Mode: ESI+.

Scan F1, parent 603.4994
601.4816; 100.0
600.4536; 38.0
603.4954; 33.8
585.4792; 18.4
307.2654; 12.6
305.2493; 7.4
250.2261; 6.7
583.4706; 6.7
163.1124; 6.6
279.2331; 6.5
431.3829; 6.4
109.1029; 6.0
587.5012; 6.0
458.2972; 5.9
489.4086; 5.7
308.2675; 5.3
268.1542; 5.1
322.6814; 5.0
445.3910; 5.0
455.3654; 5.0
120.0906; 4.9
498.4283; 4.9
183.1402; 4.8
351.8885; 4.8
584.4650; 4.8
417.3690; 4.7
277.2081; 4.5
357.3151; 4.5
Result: Best ion formula, uncertain: C38H67O5+. Retention 725 s.

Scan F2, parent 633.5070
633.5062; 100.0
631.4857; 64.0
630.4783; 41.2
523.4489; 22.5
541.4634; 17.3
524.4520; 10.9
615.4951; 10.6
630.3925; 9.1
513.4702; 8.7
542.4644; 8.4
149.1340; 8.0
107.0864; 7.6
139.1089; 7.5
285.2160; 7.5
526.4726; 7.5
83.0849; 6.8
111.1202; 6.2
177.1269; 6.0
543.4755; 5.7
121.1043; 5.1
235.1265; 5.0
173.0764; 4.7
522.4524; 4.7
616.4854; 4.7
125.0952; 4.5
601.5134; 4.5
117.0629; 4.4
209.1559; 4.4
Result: Likely formula C34H68N2O8 ([M+H]+, ion C34H69N2O8+). Retention 721 s.

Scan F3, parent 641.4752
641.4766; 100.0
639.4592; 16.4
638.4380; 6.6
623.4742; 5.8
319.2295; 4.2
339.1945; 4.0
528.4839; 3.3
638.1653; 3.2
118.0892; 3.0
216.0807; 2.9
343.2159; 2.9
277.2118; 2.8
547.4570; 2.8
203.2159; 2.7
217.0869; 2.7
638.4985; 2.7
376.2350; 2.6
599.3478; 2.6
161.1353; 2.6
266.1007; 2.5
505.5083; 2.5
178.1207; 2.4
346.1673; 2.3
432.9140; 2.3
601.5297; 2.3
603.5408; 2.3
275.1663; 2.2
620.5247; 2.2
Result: Best ion formula, uncertain: C40H65O6+. A better scan would help confirm this. Retention 719 s.

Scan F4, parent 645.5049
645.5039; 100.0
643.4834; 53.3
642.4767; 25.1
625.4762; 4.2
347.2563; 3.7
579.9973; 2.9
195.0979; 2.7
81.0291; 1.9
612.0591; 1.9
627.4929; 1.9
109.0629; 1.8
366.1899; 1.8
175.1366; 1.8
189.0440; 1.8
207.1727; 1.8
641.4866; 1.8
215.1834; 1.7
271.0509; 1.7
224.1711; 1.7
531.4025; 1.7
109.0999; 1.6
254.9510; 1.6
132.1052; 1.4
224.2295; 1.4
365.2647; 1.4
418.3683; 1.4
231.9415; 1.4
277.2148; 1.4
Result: Best ion formula, uncertain: C38H70NaO6+. A better scan would help confirm this. Retention 722 s.

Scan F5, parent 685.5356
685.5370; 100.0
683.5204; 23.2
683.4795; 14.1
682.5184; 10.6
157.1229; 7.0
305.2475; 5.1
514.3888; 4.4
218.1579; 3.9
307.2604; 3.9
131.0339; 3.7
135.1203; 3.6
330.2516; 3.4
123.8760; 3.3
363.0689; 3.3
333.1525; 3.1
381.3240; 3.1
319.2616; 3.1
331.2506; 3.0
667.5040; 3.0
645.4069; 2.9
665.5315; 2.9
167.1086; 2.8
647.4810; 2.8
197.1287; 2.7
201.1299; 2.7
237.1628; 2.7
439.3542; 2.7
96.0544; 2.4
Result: Neutral losses: HF to 665.5315. Fragments with one fitting formula: 157.1229 C9H17O2+. Retention 722 s.

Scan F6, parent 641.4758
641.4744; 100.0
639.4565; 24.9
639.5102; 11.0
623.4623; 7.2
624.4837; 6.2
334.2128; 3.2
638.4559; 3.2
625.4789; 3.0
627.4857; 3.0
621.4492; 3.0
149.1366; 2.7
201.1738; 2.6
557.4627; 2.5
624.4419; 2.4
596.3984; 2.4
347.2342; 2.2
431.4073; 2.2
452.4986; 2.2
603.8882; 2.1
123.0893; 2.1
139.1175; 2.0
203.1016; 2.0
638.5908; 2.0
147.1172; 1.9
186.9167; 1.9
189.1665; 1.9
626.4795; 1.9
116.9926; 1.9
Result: Best ion formula, uncertain: C40H65O6+. A better scan would help confirm this. Retention 720 s.

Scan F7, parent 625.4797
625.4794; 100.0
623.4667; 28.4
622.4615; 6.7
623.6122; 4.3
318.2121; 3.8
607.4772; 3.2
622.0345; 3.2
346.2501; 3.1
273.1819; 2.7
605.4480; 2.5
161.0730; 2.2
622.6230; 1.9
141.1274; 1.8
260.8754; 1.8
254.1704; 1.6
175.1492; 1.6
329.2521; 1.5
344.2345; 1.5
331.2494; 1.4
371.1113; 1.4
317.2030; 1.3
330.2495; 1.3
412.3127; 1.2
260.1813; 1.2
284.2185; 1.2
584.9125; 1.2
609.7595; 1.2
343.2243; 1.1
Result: Best ion formula, uncertain: C40H65O5+. A better scan would help confirm this. Retention 720 s.

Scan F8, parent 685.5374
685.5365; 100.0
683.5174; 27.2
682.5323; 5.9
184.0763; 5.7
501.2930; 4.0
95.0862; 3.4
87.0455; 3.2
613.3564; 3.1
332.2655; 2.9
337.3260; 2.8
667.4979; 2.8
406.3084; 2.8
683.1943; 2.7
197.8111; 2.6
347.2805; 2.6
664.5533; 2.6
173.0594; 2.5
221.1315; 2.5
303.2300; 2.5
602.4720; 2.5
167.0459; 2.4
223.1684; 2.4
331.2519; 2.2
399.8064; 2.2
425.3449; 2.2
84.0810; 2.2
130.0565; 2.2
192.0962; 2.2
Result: Fragments with one fitting formula: 95.0862 C7H11+, 84.0810 C5H10N+. Retention 720 s.

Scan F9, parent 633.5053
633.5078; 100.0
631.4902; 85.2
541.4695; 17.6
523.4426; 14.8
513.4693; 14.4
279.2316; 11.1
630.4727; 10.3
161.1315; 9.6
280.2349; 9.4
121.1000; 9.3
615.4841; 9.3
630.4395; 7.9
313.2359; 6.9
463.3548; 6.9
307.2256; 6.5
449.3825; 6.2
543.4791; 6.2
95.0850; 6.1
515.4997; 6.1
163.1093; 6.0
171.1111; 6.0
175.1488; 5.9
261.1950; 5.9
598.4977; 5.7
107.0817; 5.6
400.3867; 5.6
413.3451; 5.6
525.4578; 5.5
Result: Best ion formula, uncertain: C34H69N2O8+. A better scan would help confirm this. Retention 725 s.

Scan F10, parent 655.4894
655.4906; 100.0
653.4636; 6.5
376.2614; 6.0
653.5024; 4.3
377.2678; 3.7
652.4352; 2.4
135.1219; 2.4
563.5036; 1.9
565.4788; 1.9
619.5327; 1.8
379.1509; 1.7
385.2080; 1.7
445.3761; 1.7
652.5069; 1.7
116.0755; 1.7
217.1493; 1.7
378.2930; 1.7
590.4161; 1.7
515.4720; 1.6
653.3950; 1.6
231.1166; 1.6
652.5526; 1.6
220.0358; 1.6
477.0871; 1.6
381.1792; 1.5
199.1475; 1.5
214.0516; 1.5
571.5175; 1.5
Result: Best ion formula, uncertain: C34H68N2NaO8+. Another ion of the same compound would help confirm this. Retention 722 s.

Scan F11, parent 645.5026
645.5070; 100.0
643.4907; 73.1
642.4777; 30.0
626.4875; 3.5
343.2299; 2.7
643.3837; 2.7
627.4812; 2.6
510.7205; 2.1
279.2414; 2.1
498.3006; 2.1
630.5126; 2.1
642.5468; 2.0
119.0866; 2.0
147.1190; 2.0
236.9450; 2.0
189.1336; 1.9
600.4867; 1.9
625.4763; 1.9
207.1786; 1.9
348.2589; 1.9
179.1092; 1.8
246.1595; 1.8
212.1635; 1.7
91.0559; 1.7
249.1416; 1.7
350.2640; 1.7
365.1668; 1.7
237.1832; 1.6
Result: Best ion formula, uncertain: C38H70NaO6+. A better scan would help confirm this. Retention 720 s.

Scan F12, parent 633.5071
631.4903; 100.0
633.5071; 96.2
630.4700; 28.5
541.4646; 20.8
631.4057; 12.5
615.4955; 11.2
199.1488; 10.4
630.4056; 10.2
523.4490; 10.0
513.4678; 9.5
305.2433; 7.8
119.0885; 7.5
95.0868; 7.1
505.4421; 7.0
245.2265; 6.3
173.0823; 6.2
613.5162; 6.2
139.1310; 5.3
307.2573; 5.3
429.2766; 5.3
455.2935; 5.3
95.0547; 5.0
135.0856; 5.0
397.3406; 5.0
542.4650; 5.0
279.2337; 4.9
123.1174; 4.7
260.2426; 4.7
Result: Best ion formula, uncertain: C34H69N2O8+. A better scan would help confirm this. Retention 721 s.

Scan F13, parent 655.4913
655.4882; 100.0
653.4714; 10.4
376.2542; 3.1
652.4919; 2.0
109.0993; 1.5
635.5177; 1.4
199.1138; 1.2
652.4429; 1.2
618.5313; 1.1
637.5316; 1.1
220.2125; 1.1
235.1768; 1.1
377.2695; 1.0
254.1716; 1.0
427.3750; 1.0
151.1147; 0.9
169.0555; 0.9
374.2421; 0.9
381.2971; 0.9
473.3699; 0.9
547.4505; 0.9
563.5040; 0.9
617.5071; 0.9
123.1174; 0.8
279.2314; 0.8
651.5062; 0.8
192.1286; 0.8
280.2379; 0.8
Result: Best ion formula, uncertain: C34H68N2NaO8+. Another ion of the same compound would help confirm this. Retention 721 s.

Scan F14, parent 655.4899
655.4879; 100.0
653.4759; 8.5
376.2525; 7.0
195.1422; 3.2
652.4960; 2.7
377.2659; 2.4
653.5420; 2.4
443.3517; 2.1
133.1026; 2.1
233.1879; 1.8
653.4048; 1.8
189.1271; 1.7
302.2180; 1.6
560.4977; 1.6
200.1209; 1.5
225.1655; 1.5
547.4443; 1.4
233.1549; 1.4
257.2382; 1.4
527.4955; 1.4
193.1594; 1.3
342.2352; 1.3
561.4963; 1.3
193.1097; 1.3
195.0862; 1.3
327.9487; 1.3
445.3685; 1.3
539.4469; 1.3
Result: Best ion formula, uncertain: C34H68N2NaO8+. Another ion of the same compound would help confirm this. Retention 725 s.

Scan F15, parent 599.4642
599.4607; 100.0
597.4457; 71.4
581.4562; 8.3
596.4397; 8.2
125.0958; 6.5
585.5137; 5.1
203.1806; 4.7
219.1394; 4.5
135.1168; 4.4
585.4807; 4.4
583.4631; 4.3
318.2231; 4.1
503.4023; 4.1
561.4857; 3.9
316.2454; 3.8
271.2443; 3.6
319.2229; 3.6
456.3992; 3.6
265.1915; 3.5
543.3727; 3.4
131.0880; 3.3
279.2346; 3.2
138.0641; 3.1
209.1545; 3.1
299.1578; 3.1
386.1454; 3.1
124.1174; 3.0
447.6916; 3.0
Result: Best ion formula, uncertain: C36H64NaO5+. Another ion of the same compound would help confirm this. Retention 718 s.

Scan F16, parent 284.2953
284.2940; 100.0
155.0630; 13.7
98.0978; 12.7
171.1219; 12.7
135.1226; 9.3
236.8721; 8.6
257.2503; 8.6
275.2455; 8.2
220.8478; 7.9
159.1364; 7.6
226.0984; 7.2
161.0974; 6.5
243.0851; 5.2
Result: Best ion formula, uncertain: C18H38NO+. Retention 725 s.

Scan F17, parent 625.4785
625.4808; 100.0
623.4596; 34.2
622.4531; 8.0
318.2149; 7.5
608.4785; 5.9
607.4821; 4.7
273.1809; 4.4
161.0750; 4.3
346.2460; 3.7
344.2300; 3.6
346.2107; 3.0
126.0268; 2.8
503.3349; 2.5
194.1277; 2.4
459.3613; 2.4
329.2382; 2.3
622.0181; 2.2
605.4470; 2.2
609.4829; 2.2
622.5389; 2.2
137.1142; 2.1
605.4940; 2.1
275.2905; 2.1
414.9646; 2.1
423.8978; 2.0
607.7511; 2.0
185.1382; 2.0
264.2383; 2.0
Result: Best ion formula, uncertain: C40H65O5+. A better scan would help confirm this. Retention 724 s.

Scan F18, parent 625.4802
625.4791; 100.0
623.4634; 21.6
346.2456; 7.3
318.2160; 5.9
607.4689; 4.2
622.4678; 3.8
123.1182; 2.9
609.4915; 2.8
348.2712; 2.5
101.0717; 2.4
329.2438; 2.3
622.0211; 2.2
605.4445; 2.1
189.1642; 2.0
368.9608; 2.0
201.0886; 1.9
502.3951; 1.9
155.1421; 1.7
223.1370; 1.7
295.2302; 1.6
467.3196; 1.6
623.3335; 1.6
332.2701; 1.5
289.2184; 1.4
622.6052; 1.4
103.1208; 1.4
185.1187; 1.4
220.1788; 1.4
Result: Best ion formula, uncertain: C40H65O5+. A better scan would help confirm this. Retention 721 s.

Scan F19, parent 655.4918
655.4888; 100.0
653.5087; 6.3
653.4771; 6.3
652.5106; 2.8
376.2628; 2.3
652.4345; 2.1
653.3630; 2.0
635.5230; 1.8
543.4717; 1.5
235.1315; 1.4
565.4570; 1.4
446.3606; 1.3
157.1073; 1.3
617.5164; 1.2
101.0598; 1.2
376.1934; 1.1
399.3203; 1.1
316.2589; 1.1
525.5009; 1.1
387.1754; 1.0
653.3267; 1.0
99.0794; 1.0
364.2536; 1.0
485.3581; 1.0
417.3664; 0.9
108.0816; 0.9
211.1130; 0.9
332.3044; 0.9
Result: Best ion formula, uncertain: C34H68N2NaO8+. Another ion of the same compound would help confirm this. Retention 723 s.

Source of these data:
Organism: Mus musculus
Acquired on: maXis
Preparation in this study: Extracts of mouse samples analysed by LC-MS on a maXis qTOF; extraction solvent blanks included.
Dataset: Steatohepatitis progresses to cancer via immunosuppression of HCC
Keywords: HCC, NAFLD, NASH
Repository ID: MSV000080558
